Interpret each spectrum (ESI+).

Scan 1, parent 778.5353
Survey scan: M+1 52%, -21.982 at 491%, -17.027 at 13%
Vs (70-100%):
595.470 146.982 [C2H5NaO4P+]
S (30-70%):
778.535 [C42H78NNaO8P+ precursor] 86.097 [C5H12N+] 719.460
M (10-30%):
184.074 573.488 [C35H66NaO4+]
W (0-10%):
595.378 81.071 [C6H9+] 335.667 349.425 76.978 97.960 322.200 114.075
Ion formula probably C42H78NNaO8P+. Observed at 7.5 min. CE 25.

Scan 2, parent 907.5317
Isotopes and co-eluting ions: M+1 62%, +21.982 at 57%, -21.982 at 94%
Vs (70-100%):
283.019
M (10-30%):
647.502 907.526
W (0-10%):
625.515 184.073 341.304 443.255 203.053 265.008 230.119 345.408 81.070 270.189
Composition C47H81NaO13P+; not identified further. Observed at 7.5 min. CE 25.

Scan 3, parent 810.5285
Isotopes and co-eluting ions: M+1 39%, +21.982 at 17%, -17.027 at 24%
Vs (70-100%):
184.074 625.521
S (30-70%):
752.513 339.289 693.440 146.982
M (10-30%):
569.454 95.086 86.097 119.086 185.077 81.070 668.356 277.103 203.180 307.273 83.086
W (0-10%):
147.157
Likely formula C44H76NO10P ([M+H]+, ion C44H77NO10P+). Observed at 7.4 min. CE 25.

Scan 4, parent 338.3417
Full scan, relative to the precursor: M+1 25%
Vs (70-100%):
338.342 [C22H44NO+ precursor]
S (30-70%):
303.304 88.113 [C5H14N+] 97.102 [C7H13+]
M (10-30%):
83.086 [C6H11+] 111.117 [C8H15+] 114.092 [C6H12NO+] 135.117 [C10H15+] 321.315 95.086 [C7H11+] 109.102 [C8H13+] 121.101 [C9H13+] 314.250 107.086 [C8H11+]
W (0-10%):
93.879 120.844 156.137 184.913
Composition C22H44NO+; not identified further. Observed at 7.5 min. CE 25.

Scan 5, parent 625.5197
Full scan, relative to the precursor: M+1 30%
Vs (70-100%):
339.290 [C21H39O3+] 95.086 [C7H11+]
S (30-70%):
625.521 [C41H69O4+ precursor] 81.071 [C6H9+] 121.102 [C9H13+] 83.086 [C6H11+] 97.102 [C7H13+]
M (10-30%):
109.102 [C8H13+] 93.071 [C7H9+] 119.086 [C9H11+] 91.055 [C7H7+] 79.055 [C6H7+] 203.179 135.117 [C10H15+] 331.131 105.070 [C8H9+] 147.117 [C11H15+] 265.254 [C18H33O+] 107.086 [C8H11+] 133.102 [C10H13+] 149.133 [C11H17+] 148.044 97.902 611.213 368.394 338.003 243.765 86.122 112.124 110.030 242.861
Likely formula C41H70O5 ([M+H-H2O]+, ion C41H69O4+). Observed at 7.4 min. CE 25.

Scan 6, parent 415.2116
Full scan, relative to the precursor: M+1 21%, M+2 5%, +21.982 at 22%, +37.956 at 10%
Vs (70-100%):
119.086 [C9H11+]
W (0-10%):
103.858 107.967 170.925
Ion formula probably C24H31O6+. Observed at 7.4 min. CE 25.
Structure candidates for C24H32O7 [M+H-H2O]+, most likely first: Schizandrin, COc1cc2c(c(OC)c1OC)-c1c(cc(OC)c(OC)c1OC)CC(C)(O)C(C)C2: 0.30; something else: 0.70

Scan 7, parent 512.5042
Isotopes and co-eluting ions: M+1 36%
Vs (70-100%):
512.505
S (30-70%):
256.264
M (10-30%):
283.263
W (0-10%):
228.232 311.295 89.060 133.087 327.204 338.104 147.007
Composition C32H66NO3+; not identified further. Observed at 7.5 min. CE 25.

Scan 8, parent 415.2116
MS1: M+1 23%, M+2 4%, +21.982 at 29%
Vs (70-100%):
119.086 [C9H11+]
W (0-10%):
212.159 231.034 330.337
Ion formula probably C24H31O6+. Observed at 7.5 min. CE 25.
Structure candidates, most likely first: Schizandrin, COc1cc2c(c(OC)c1OC)-c1c(cc(OC)c(OC)c1OC)CC(C)(O)C(C)C2 as [M+H-H2O]+: 0.30; Dimethyldibenzylidene sorbitol, Cc1ccc(C2OC3COC(c4ccc(C)c(C)c4)OC3C(C(O)CO)O2)cc1C as [M+H]+: 0.04; something else: 0.66

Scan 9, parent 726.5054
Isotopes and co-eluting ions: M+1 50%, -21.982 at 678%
Vs (70-100%):
146.982 [C2H5NaO4P+] 543.434
S (30-70%):
86.097 [C5H12N+] 726.505 [C38H74NNaO8P+ precursor] 667.422
M (10-30%):
521.455
W (0-10%):
86.873 98.893 159.957
Likely formula C38H74NO8P ([M+Na]+, ion C38H74NNaO8P+). Observed at 7.5 min. CE 25.

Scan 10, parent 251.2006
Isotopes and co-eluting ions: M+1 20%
Vs (70-100%):
251.201 [C16H27O2+ precursor] 241.987
S (30-70%):
215.179 233.190 [C16H25O+ (loss of H2O)]
M (10-30%):
121.101 [C9H13+ (loss of C7H14O2)] 135.117 [C10H15+ (loss of C6H12O2)] 223.977 95.086 [C7H11+ (loss of C9H16O2)] 133.101 [C10H13+ (loss of C6H14O2)] 113.097 [C7H13O+ (loss of C9H14O)] 81.071 [C6H9+ (loss of C10H18O2)] 107.086 [C8H11+ (loss of C8H16O2)] 93.070 [C7H9+ (loss of C9H18O2)] 141.128 [C9H17O+ (loss of C7H10O)] 135.080 [C9H11O+ (loss of C7H16O)] 119.086 [C9H11+ (loss of C7H16O2)] 167.143 99.081 [C6H11O+ (loss of C10H16O)] 127.112 [C8H15O+ (loss of C8H12O)] 131.086 [C10H11+ (loss of C6H16O2)] 97.065 [C6H9O+ (loss of C10H18O)] 191.179 [C14H23+ (loss of C2H4O2)] 109.102 [C8H13+ (loss of C8H14O2)] 149.132 [C11H17+ (loss of C5H10O2)] 147.117 [C11H15+ (loss of C5H12O2)] 85.101 [C6H13+ (loss of C10H14O2)]
W (0-10%):
161.132 [C12H17+ (loss of C4H10O2)] 91.055 [C7H7+ (loss of C9H20O2)] 123.080 [C8H11O+ (loss of C8H16O)] 85.065 [C5H9O+ (loss of C11H18O)] 95.050 [C6H7O+ (loss of C10H20O)] 150.869 84.117
Composition C16H27O2+; not identified further. Observed at 7.5 min. CE 25.

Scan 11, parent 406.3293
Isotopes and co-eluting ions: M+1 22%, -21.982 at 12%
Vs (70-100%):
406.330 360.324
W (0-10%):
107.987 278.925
Ion formula probably C23H45NNaO3+. Observed at 7.6 min. CE 25.

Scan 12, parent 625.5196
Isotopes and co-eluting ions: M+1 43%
Vs (70-100%):
625.520 [C41H69O4+ precursor] 341.305
S (30-70%):
95.086 [C7H11+] 81.071 [C6H9+] 91.055 [C7H7+] 339.290 [C21H39O3+]
M (10-30%):
93.071 [C7H9+] 83.086 [C6H11+] 119.086 [C9H11+] 97.102 [C7H13+] 109.102 [C8H13+] 79.055 [C6H7+] 117.070 [C9H9+] 85.102 [C6H13+] 105.071 [C8H9+] 131.086 [C10H11+] 107.086 [C8H11+] 121.102 [C9H13+] 123.117 [C9H15+] 133.102 [C10H13+] 145.102 [C11H13+] 135.117 [C10H15+]
W (0-10%):
111.117 [C8H15+] 201.164 [C15H21+] 157.101 [C12H13+] 97.066 [C6H9O+] 161.133 [C12H17+] 171.117 [C13H15+] 395.315 159.117 [C12H15+] 203.179 173.133 [C13H17+] 143.085 267.268 129.070 [C10H9+] 265.254 [C18H33O+]
Composition C41H69O4+; not identified further. Likely class: Glycerolipids. Observed at 7.5 min. CE 25.

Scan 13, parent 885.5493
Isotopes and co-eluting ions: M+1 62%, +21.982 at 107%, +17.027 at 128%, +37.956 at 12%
Vs (70-100%):
625.520 [C34H74O7P+] 341.305
S (30-70%):
109.102 [C8H13+]
M (10-30%):
95.086 [C7H11+] 267.212 [C20H27+] 119.086 [C9H11+] 81.071 [C6H9+] 121.102 [C9H13+] 285.222 [C20H29O+] 283.020 339.288 359.257 131.086 [C10H11+] 91.055 [C7H7+] 97.102 [C7H13+] 830.780 625.317 [C32H50O10P+] 184.074 [C9H12O4+•] 171.117 [C13H15+] 521.428 245.072 289.035 83.086 [C6H11+]
W (0-10%):
256.824
A weak lead: PI 38:5, C47H81O13P, [M+H]+. Observed at 7.5 min. CE 25.

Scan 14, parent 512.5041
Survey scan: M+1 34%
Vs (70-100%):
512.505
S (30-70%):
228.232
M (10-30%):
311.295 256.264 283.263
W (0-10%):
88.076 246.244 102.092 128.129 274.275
Composition C32H66NO3+; not identified further. Observed at 7.4 min. CE 25.

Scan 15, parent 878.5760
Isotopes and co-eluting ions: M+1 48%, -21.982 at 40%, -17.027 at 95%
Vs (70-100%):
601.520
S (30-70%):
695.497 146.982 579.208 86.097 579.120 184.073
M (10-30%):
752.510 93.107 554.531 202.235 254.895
Ion formula probably C45H85NO13P+. Another ion of the same compound would help confirm this. Observed at 7.4 min. CE 25.

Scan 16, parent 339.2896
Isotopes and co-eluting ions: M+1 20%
Vs (70-100%):
339.290 [C21H39O3+ precursor]
M (10-30%):
322.318 95.086 [C7H11+] 83.086 [C6H11+] 121.102 [C9H13+] 109.101 [C8H13+] 97.102 [C7H13+] 81.071 [C6H9+] 210.992
Composition C21H39O3+; not identified further. This scan alone may not settle the call. Observed at 7.5 min. CE 25.
Structure candidates for C21H38O3 [M+H]+, most likely first: 3-[(2R)-2-hydroxy-14-methylhexadecyl]-2H-furan-5-one, CCC(C)CCCCCCCCCCCC(O)CC1=CC(=O)OC1: 0.06; Ilanefuranone, CCCCCCCCCCCCCCC1(C)OC(CCO)=CC1=O: 0.04; something else: 0.90

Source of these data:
Organism: Homo sapiens
Instrument: Thermo Q Exactive Orbitrap
Sample metadata: extract: methanol-chloroform lipid extraction; strain: RCC4; material: renal cancer cells; medium: DMEM with 10% fetal bovine serum; method: positive ion mode; genotype: STBD1 knockdown (shSTBD1)
Project: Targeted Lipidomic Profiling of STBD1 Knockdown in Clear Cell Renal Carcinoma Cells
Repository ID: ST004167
